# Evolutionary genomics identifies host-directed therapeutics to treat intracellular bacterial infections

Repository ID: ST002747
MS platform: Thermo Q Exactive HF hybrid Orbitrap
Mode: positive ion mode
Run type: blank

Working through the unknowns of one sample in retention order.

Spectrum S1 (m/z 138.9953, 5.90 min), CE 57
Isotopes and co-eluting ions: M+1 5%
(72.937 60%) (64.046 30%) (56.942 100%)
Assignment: Likely inorganic or metal-containing ion. This scan alone may not settle the call. Estimated probability 0.78.

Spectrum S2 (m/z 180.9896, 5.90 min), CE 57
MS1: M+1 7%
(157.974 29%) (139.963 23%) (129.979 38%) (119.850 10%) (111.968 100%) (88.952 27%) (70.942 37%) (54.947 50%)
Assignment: Likely inorganic or metal-containing ion. Estimated probability 0.80.

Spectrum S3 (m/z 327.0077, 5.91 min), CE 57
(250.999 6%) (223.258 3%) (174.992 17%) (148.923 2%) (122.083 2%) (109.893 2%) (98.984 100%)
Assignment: Tentative composition C9H19Cl3O4P+. Likely class: Organic phosphoric acids and derivatives. Estimated probability 0.88.
Chance of each structure for C9H18Cl3O4P [M+H]+: Tris(1-chloro-2-propyl)phosphate, CC(CCl)OP(=O)(OC(C)CCl)OC(C)CCl 30%; Tris(2-chloropropyl) phosphate, CC(Cl)COP(=O)(OCC(C)Cl)OCC(C)Cl 4%; other 66%

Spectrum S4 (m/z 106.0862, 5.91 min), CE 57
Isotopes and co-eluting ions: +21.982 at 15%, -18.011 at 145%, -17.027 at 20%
(106.086 71%)[precursor] (88.076 100%)[C4H10NO+] (70.065 98%)[C4H8N+] (64.927 54%)
Assignment: [M+H]+ of C4H11NO2, probably Diethanolamine, OCCNCCO. Likely class: Organonitrogen compounds. Estimated probability 0.87.
Chance of each structure for C4H11NO2 [M+H]+: Diethanolamine, OCCNCCO 87%; other 13%

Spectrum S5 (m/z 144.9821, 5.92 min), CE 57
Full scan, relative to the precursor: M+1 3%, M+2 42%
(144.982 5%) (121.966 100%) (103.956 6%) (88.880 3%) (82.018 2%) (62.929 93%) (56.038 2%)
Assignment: Likely inorganic or metal-containing ion. Estimated probability 0.80.

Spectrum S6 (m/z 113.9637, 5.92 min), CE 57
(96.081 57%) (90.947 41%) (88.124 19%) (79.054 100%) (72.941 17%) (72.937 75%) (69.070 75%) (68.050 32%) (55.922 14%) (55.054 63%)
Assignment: Likely iron adduct ion: FeC2H4NO+. Estimated probability 0.97. The spectrum may be mixed.

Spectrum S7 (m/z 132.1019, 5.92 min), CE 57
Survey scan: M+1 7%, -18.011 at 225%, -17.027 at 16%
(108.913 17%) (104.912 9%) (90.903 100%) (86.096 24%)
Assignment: Ion C6H14NO2+, likely [M+H]+ of C6H13NO2; structure open. Some main peaks are unassigned, so the spectrum may be mixed.

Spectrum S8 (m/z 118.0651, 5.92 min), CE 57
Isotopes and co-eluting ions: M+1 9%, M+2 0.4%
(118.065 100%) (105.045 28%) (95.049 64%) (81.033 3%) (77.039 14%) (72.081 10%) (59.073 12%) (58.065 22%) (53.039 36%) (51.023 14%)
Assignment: The ion is C8H8N+.

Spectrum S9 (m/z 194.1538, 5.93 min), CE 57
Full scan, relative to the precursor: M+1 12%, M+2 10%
(194.154 100%)[precursor] (188.924 2%) (98.060 2%)[C5H8NO+] (93.070 3%)[C7H9+] (91.054 2%)[C7H7+] (81.070 3%)[C6H9+] (79.054 2%)[C6H7+] (70.065 3%)[C4H8N+] (67.054 4%)[C5H7+] (55.054 2%)[C4H7+]
Assignment: Ion C12H20NO+, likely [M+H]+ of C12H19NO; structure open. Estimated probability 0.85.
Chance of each structure for C12H19NO [M+H]+: 1-azatricyclo[7.3.1.05,13]tridecan-2-one, O=C1CCC2CCCC3CCCN1C32 15%; 4-methyl-9-azatricyclo[7.3.0.03,5]dodecan-8-one, CC1C2CCC(=O)N3CCCC3CC12 6%; C=CCC1CCCC(=O)N2CCCC12 5%; other 74%

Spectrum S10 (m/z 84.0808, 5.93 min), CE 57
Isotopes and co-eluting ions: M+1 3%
(84.081 100%)[precursor] (58.922 27%) (56.050 73%)[C3H6N+]
Assignment: Ion C5H10N+, likely [M+H]+ of C5H9N; structure open. This scan alone may not settle the call. Estimated probability 0.81.
Chance of each structure for C5H9N [M+H]+: Pentanenitrile, CCCCC#N 28%; 2-Methylbutyronitrile, CCC(C)C#N 3%; other 69%

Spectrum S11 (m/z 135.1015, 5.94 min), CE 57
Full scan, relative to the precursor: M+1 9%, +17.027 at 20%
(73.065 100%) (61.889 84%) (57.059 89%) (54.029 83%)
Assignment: Ion C6H15O3+, likely [M+H]+ of C6H14O3; structure open. Some main peaks are unassigned, so the spectrum may be mixed.

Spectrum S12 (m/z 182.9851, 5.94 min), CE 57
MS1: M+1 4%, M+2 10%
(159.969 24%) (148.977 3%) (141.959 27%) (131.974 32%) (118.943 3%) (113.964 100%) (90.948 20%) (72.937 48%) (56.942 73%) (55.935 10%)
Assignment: Likely inorganic or metal-containing ion. Estimated probability 0.80.

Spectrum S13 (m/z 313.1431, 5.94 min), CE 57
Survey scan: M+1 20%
(149.023 30%)[C8H5O3+] (97.073 3%) (95.938 3%) (91.054 100%)[C7H7+] (87.064 3%) (73.881 3%) (65.039 9%)[C5H5+]
Assignment: Likely Benzyl butyl phthalate, CCCCOC(=O)c1ccccc1C(=O)OCc1ccccc1 or a close isomer (C19H20O4, [M+H]+). Likely class: Benzene and substituted derivatives. Estimated probability 0.85.
Chance of each structure for C19H20O4 [M+H]+: Benzyl butyl phthalate, CCCCOC(=O)c1ccccc1C(=O)OCc1ccccc1 85%; other 15%

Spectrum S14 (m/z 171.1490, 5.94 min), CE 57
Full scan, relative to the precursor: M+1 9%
(171.149 83%)[precursor] (147.944 17%) (130.864 6%) (116.861 5%) (89.071 59%)[C3H9N2O+] (88.908 21%) (83.085 16%)[C6H11+ from *C1CCCCC1] (72.044 100%)[C3H6NO+] (55.054 38%)[C4H7+]
Assignment: [M+H]+ of C9H18N2O, probably 3-Cyclohexyl-1,1-dimethylurea, CN(C)C(=O)NC1CCCCC1. Estimated probability 0.71.
Chance of each structure for C9H18N2O [M+H]+: 3-Cyclohexyl-1,1-dimethylurea, CN(C)C(=O)NC1CCCCC1 71%; other 29%

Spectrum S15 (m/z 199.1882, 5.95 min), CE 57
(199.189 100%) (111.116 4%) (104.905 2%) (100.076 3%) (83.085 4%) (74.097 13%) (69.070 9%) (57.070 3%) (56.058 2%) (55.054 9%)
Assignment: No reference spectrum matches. Formula: undetermined. By mass alone: 74.097 C4H12N+.
